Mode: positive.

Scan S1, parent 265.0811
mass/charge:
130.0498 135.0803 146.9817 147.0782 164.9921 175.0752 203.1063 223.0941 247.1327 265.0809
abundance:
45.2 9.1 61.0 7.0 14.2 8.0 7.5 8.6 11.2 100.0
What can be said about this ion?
Fragments: 164.9921 C2H7NaO5P+, 146.9817 C2H5NaO4P+. Tentatively 2-butoxyethyl 2-hydroxyethyl hydrogen phosphate, CCCCOCCOP(=O)(O)OCCO or a related isomer (C8H19O6P, [M+Na]+). It comes off at 91 s.

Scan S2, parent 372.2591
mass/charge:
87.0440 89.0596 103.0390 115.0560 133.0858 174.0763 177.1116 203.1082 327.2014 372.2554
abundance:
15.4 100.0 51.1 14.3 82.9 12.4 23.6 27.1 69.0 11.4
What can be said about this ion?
Main product ions: 327.2014 C14H31O8+, 177.1116 C8H17O4+, 133.0858 C6H13O3+, 103.0390 C4H7O3+, 89.0596 C4H9O2+, 87.0440 C4H7O2+. Likely formula C16H34O8 ([M+NH4]+, ion C16H38NO8+). It comes off at 93 s.
Candidates for C16H34O8 [M+NH4]+, with the chance of each: CCOCCOCCOCCOCCOCCOCCOCCO 30%; CCC(O)COCCOCCOCCOCCOCCOCCO 5%; something else 65%

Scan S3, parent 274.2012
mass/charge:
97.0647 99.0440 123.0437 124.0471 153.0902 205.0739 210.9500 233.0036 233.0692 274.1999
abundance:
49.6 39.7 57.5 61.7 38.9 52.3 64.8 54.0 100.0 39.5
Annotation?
Likely formula C14H24O4 ([M+NH4]+, ion C14H28NO4+). It comes off at 93 s.

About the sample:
Source given for the study: built environment
Instrument: Q Exactive
Run details: setting: teaching building; method: C18 positive ESI Q Exactive Plus; surface location: floor_addIfOfficeOrLab; extract: 50% ethanol; material: metal surface swab
Study: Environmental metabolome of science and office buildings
